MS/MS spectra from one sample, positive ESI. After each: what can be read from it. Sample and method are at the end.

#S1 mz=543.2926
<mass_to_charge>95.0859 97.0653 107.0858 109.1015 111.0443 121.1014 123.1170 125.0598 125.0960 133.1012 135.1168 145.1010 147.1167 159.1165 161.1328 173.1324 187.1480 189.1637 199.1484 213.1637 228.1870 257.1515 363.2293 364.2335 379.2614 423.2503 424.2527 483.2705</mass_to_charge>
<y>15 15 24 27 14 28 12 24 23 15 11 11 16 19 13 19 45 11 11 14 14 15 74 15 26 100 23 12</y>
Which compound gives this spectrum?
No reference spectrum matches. No confident formula. By mass alone: 173.1324 C13H17+, 161.1328 C12H17+, 147.1167 C11H15+, 145.1010 C11H13+, 135.1168 C10H15+, 133.1012 C10H13+, 125.0960 C8H13O+, 125.0598 C7H9O2+, 123.1170 C9H15+, 111.0443 C6H7O2+, 109.1015 C8H13+, 107.0858 C8H11+, 97.0653 C6H9O+, 95.0859 C7H11+. RT = 6.3 min

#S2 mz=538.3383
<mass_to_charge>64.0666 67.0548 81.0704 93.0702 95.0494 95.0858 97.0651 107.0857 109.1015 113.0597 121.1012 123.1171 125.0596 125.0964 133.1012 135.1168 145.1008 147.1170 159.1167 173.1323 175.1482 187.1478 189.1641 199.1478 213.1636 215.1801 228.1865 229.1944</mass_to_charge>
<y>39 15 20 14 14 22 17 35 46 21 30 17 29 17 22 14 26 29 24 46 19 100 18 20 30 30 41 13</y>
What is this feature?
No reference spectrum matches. No confident formula. By mass alone: 173.1323 C13H17+, 159.1167 C12H15+, 147.1170 C11H15+, 135.1168 C10H15+, 133.1012 C10H13+, 125.0964 C8H13O+, 125.0596 C7H9O2+, 123.1171 C9H15+, 113.0597 C6H9O2+, 109.1015 C8H13+, 107.0857 C8H11+, 97.0651 C6H9O+, 95.0858 C7H11+, 95.0494 C6H7O+, 93.0702 C7H9+, 81.0704 C6H9+, 67.0548 C5H7+. RT = 6.3 min

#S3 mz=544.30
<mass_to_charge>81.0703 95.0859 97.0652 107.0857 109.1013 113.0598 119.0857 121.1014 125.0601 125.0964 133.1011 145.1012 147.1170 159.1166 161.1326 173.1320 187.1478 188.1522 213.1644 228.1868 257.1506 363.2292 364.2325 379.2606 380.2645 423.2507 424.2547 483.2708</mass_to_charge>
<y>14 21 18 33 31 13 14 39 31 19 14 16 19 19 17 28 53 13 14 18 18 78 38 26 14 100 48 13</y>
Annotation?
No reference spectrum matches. No confident formula. By mass alone: 161.1326 C12H17+, 159.1166 C12H15+, 147.1170 C11H15+, 145.1012 C11H13+, 133.1011 C10H13+, 125.0964 C8H13O+, 125.0601 C7H9O2+, 119.0857 C9H11+, 113.0598 C6H9O2+, 109.1013 C8H13+, 107.0857 C8H11+, 97.0652 C6H9O+, 95.0859 C7H11+, 81.0703 C6H9+. RT = 6.3 min

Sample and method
Species: Euphorbiaceae
Instrument: Q-Exactive Plus
Preparation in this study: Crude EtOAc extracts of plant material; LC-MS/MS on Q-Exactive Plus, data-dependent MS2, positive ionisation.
Material: plant crude extract
Extract: ethyl acetate
Setting: New Caledonia
Method: Q-Exactive Plus, ddMS2, positive mode
Project: New Caledonian Euphorbiaceae part2
Repository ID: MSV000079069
